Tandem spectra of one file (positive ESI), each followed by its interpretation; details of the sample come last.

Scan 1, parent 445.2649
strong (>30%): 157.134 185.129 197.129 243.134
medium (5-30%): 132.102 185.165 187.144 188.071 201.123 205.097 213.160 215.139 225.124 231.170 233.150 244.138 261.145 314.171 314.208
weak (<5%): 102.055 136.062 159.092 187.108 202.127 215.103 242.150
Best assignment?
Ion C20H37N4O7+, likely [M+H]+ of C20H36N4O7; structure open. Retention time: 168 s.

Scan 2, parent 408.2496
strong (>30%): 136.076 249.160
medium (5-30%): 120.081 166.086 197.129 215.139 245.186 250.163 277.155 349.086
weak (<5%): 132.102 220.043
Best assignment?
Fragments: 277.155 C15H21N2O3+, 249.160 C14H21N2O2+, 215.139 C10H19N2O3+, 166.086 C9H12NO2+, 136.076 C8H10NO+, 120.081 C8H10N+. Tentatively Neurotensin 11-13, CCC(C)C(NC(=O)C(N)Cc1ccc(O)cc1)C(=O)NC(CC(C)C)C(=O)O or a related isomer (C21H33N3O5, [M+H]+). Retention time: 178 s.
Structure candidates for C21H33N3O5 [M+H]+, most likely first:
- Tyr-Leu-Leu, CC(C)CC(NC(=O)C(CC(C)C)NC(=O)C(N)Cc1ccc(O)cc1)C(=O)O, p=7%
- Neurotensin 11-13, CCC(C)C(NC(=O)C(N)Cc1ccc(O)cc1)C(=O)NC(CC(C)C)C(=O)O, p=4%
- none of these, p=89%

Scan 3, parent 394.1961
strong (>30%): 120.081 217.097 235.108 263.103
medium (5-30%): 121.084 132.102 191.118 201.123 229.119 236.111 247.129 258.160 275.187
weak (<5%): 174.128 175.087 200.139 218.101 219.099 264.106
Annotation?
Peaks explained: 235.108 C12H15N2O3+, 217.097 C12H13N2O2+, 120.081 C8H10N+. Ion C19H28N3O6+, likely [M+H]+ of C19H27N3O6; structure open. Likely class: Polypeptides. Retention time: 180 s.
Structure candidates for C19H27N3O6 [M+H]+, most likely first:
- Phe-Asp-Ile, CCC(C)C(NC(=O)C(CC(=O)O)NC(=O)C(N)Cc1ccccc1)C(=O)O, p=19%
- Phe-Asp-Leu, CC(C)CC(NC(=O)C(CC(=O)O)NC(=O)C(N)Cc1ccccc1)C(=O)O, p=13%
- none of these, p=68%

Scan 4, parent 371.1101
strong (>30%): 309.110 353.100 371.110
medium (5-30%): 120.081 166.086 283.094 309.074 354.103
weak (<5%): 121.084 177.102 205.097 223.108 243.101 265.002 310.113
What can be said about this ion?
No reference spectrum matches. Formula: undetermined. Losses from the precursor: H2O to 353.100. Low-mass fragments fit 166.086 C9H12NO2+, 120.081 C8H10N+. Retention time: 185 s.

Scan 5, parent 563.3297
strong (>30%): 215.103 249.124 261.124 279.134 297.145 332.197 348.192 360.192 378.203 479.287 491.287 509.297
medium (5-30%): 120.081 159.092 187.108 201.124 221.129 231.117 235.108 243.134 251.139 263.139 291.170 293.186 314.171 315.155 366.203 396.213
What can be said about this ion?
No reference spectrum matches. Formula: undetermined. Losses from the precursor: 3 H2O to 509.297. Low-mass fragments fit 159.092 C10H11N2+, 120.081 C8H10N+. Retention time: 169 s.

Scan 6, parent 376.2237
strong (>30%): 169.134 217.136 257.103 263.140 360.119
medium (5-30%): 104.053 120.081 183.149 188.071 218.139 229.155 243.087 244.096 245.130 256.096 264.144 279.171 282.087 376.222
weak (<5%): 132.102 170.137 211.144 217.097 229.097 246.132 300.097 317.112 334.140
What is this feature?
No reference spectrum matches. Formula: undetermined. Low-mass fragments fit 169.134 C9H17N2O+, 120.081 C8H10N+. Retention time: 182 s.

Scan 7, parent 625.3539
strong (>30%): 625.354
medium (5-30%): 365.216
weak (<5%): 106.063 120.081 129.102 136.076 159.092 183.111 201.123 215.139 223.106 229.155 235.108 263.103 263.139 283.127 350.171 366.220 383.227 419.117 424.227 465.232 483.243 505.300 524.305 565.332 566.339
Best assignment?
Fragments: 565.332 C25H46N6NaO7+, 483.243 C20H36N4NaO8+, 283.127 C11H20N2NaO5+, 235.108 C12H15N2O3+. [M+Na]+ of C27H50N6O9, probably CC(=O)NCCCCCN(O)C(=O)CCC(=O)NCCCCCN(O)C(=O)CCC(=O)NCCCCCN(O)C(C)=O. Retention time: 173 s.
Structure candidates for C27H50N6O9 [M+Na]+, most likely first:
- CC(=O)NCCCCCN(O)C(=O)CCC(=O)NCCCCCN(O)C(=O)CCC(=O)NCCCCCN(O)C(C)=O, p=72%
- CC(=O)NCCCCCN(O)C(=O)CCC(=O)NC(C)(C)C(C)N(O)C(=O)CCC(=O)NC(C)C(C)(C)N(O)C(C)=O, p=6%
- none of these, p=22%

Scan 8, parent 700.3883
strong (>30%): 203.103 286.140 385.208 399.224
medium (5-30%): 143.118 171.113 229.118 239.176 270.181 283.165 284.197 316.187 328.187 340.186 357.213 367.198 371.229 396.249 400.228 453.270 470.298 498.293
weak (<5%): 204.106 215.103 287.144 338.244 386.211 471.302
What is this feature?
Fragment formulas: 399.224 C18H31N4O6+, 385.208 C17H29N4O6+, 286.140 C12H20N3O5+, 203.103 C8H15N2O4+. Ion C31H54N7O11+, likely [M+H]+ of C31H53N7O11; structure open. Retention time: 184 s.

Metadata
Acquired on: Q Exactive
Study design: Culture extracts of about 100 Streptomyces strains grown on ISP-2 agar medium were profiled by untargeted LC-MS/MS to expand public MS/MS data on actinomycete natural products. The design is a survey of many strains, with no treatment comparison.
This injection: method: C18 reversed phase, positive mode DDA, Q Exactive; run type: pooled QC
Dataset: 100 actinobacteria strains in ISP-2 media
